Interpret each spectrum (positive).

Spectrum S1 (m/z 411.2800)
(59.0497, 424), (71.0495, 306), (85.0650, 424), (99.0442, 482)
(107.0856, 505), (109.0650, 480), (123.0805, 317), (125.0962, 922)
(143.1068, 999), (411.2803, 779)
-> Small ions: 109.0650 C7H9O+, 107.0856 C8H11+, 99.0442 C5H7O2+, 85.0650 C5H9O+, 71.0495 C4H7O+, 59.0497 C3H7O+. Eluted at 3.3 min.

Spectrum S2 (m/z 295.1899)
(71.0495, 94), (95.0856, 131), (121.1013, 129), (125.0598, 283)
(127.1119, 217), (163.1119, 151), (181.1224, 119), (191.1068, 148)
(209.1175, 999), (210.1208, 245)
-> Ion C17H27O4+, likely [M+H]+ of C17H26O4; structure open. Eluted at 3.4 min.
Assigned peaks: 71.0495 = C4H7O+ | 95.0856 = C7H11+ | 125.0598 = C7H9O2+ | 127.1119 = C8H15O+ | 163.1119 = C11H15O+ | 181.1224 = C11H17O2+ | 191.1068 = C12H15O2+ | 209.1175 = C12H17O3+ loss of C5H10O

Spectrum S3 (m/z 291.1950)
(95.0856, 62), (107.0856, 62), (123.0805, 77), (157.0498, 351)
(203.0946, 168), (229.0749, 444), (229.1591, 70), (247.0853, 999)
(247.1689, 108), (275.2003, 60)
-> Ion C18H27O3+, likely [M+H]+ of C18H26O3; structure open. Some main peaks are unassigned, so the spectrum may be mixed. Eluted at 3.4 min.

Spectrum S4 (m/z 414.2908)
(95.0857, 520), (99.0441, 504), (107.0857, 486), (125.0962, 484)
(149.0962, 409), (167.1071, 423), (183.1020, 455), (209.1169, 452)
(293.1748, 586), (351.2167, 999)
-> Small ions: 107.0857 C8H11+, 95.0857 C7H11+. Eluted at 3.5 min.

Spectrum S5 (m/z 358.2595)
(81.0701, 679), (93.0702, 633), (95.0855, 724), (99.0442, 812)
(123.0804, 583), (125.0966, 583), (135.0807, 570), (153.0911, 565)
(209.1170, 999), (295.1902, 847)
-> Ion formula probably C19H36NO5+. Eluted at 3.5 min.
Assigned peaks: 81.0701 = C6H9+ | 93.0702 = C7H9+ | 95.0855 = C7H11+ | 99.0442 = C5H7O2+ | 135.0807 = C9H11O+ | 153.0911 = C9H13O2+ | 295.1902 = C17H27O4+ loss of C2H9NO

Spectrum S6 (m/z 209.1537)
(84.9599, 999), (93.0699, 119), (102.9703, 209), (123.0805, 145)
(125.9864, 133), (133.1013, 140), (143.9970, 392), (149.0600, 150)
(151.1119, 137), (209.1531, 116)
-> Ion C13H21O2+, likely [M+H]+ of C13H20O2; structure open. Some main peaks are unassigned, so the spectrum may be mixed. Eluted at 3.6 min.

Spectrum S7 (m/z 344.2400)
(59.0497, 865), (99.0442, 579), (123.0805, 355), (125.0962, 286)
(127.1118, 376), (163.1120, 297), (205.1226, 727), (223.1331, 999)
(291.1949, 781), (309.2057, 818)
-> Small ions: 59.0497 C3H7O+. Eluted at 3.6 min.

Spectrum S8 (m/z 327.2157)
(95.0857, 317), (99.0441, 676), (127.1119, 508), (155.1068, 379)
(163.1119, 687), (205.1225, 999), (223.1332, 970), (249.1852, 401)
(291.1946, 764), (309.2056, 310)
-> The ion is C18H31O5+. Eluted at 3.6 min.
Assigned peaks: 95.0857 = C7H11+ | 99.0441 = C5H7O2+ | 127.1119 = C8H15O+ | 155.1068 = C9H15O2+ | 163.1119 = C11H15O+ | 223.1332 = C13H19O3+ | 249.1852 = C16H25O2+ loss of C2H6O3 | 291.1946 = C18H27O3+ loss of 2 H2O | 309.2056 = C18H29O4+ loss of H2O

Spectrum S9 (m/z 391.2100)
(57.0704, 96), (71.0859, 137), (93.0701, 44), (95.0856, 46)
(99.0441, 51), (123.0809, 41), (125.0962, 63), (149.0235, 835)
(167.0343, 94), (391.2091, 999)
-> Ion formula probably C20H32NaO6+. Eluted at 3.7 min.
Assigned peaks: 57.0704 = C4H9+ | 71.0859 = C5H11+ | 93.0701 = C7H9+ | 95.0856 = C7H11+ | 99.0441 = C5H7O2+ | 149.0235 = C8H5O3+ | 167.0343 = C8H7O4+ | 391.2091 = precursor

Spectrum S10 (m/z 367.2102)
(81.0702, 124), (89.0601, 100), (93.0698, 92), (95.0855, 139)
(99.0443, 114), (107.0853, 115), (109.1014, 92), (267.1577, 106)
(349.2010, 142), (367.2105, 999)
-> Ion C20H31O6+, likely [M+H]+ of C20H30O6; structure open. A better scan would help confirm this. Eluted at 3.7 min.
Assigned peaks: 81.0702 = C6H9+ | 89.0601 = C4H9O2+ | 93.0698 = C7H9+ | 95.0855 = C7H11+ | 99.0443 = C5H7O2+ | 107.0853 = C8H11+ | 109.1014 = C8H13+ | 349.2010 = C20H29O5+ loss of H2O | 367.2105 = precursor

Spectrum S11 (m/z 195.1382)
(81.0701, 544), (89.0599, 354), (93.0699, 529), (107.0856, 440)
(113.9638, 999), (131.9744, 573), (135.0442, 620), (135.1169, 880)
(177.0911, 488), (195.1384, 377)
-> Ion C12H19O2+, likely [M+H]+ of C12H18O2; structure open. Eluted at 3.7 min.
Assigned peaks: 81.0701 = C6H9+ | 93.0699 = C7H9+ | 107.0856 = C8H11+ loss of C4H8O2 | 135.1169 = C10H15+ loss of C2H4O2 | 195.1384 = precursor

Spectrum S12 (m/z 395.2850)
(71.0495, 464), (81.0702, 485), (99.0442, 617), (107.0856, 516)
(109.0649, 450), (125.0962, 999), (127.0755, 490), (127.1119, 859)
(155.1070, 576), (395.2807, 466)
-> Small ions: 155.1070 C9H15O2+, 107.0856 C8H11+, 81.0702 C6H9+, 71.0495 C4H7O+. Eluted at 3.8 min.

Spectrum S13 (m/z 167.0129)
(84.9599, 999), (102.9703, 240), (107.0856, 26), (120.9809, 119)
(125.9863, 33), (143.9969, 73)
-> Likely inorganic or metal-containing ion. Eluted at 3.8 min.

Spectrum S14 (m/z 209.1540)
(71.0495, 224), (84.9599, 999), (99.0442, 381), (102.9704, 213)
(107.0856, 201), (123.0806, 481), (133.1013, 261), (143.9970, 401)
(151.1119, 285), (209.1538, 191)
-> Ion C13H21O2+, likely [M+H]+ of C13H20O2; structure open. Eluted at 3.8 min.
Assigned peaks: 71.0495 = C4H7O+ | 99.0442 = C5H7O2+ | 107.0856 = C8H11+ | 151.1119 = C10H15O+ loss of C3H6O | 209.1538 = precursor
Possible structures for C13H20O2 [M+H]+ (probability): CC(=O)C=CC12OC1(C)CCCC2(C)C, p=10% | CC(=O)C=CC1C(C)=CC(O)CC1(C)C, p=6% | not listed, p=84%

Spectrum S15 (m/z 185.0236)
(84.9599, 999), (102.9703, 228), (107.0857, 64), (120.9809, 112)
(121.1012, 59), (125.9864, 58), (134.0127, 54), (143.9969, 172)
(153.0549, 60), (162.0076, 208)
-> Probably not a sample metabolite as such: calcium adduct ion, CaC6H8N3Na+. Eluted at 3.9 min.

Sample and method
Sample origin: Homo sapiens
MS platform: Q Exactive
Clinical group: healthy
Extract: ethanol-water (9:1)
Material: anal region
Method: C18 positive ESI, Q Exactive
Study: Amerindians UrbanizationGradient
